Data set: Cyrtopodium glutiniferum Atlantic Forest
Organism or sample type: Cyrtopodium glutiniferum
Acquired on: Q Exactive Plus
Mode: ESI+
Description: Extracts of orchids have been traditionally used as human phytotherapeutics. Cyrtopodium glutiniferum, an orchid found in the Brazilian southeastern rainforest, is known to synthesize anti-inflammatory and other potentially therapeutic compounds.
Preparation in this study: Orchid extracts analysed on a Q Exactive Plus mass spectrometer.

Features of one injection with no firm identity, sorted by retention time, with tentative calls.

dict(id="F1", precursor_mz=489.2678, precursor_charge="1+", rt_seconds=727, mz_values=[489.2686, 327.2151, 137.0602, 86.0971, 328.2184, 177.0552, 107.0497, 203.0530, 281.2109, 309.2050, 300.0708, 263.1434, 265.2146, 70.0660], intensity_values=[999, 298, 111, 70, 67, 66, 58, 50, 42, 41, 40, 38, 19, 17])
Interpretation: Mass differences fit C6H10O5 to 327.2151, C6H12O6 to 309.2050. Low-mass fragments fit 107.0497 C7H7O+, 86.0971 C5H12N+. Commonly read as 86.0971 (leucine or isoleucine immonium), though other structures fit.

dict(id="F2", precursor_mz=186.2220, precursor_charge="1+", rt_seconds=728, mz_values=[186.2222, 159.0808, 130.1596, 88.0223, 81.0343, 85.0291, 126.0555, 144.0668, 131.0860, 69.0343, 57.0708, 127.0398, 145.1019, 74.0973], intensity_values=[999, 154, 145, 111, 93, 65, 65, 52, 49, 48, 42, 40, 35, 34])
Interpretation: Mass differences fit C4H8 to 130.1596. Ion formula probably C12H28N+.

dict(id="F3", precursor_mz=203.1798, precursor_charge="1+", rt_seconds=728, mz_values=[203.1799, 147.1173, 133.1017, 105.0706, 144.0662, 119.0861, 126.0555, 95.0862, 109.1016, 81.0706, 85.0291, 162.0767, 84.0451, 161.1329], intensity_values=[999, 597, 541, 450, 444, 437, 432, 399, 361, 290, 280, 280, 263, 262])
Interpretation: Mass differences fit C3H6 to 161.1329, C4H8 to 147.1173. Low-mass fragments fit 147.1173 C11H15+, 133.1017 C10H13+, 119.0861 C9H11+, 105.0706 C8H9+, 95.0862 C7H11+.

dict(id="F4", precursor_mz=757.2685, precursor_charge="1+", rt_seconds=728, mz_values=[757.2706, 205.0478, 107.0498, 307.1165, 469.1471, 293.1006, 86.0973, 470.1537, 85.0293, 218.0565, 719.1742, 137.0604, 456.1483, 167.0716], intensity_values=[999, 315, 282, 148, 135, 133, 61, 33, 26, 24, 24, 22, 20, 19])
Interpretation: Low-mass fragments fit 167.0716 C9H11O3+, 137.0604 C8H9O2+, 107.0498 C7H7O+, 86.0973 C5H12N+, 85.0293 C4H5O2+. Commonly read as 86.0973 (leucine or isoleucine immonium), though other structures fit.

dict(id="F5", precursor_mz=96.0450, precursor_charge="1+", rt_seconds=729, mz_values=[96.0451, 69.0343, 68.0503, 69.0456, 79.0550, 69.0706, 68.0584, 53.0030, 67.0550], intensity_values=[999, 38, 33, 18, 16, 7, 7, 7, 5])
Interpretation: Mass differences fit HCN to 69.0343, CO to 68.0503. Low-mass fragments fit 69.0343 C4H5O+.

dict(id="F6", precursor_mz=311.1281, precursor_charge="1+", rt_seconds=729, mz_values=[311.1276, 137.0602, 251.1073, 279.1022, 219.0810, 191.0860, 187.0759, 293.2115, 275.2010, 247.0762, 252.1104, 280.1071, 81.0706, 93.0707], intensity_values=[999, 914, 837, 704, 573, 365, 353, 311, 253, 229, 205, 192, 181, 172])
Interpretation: Mass differences fit CH4O to 279.1022, C2H4O2 to 251.1073. Low-mass fragments fit 93.0707 C7H9+, 81.0706 C6H9+. Tentative formulas, best first: C19H19O4+ (74% of fragment height).

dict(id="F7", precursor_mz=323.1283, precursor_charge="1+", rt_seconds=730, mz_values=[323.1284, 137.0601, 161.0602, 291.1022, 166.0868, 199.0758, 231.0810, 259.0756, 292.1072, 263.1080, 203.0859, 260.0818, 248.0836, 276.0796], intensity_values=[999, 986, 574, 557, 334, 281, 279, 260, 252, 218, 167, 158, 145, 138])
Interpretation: Mass differences fit CH4O to 291.1022, C2H4O2 to 263.1080. Ion formula probably C20H19O4+. Estimated probability 0.88.

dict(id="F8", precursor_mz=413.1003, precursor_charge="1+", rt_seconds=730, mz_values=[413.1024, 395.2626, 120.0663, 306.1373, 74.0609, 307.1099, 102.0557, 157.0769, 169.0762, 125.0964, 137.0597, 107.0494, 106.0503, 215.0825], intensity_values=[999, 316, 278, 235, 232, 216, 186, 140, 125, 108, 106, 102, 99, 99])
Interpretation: Low-mass fragments fit 157.0769 C10H9N2+, 125.0964 C8H13O+, 120.0663 C4H10NO3+, 102.0557 C4H8NO2+, 74.0609 C3H8NO+.
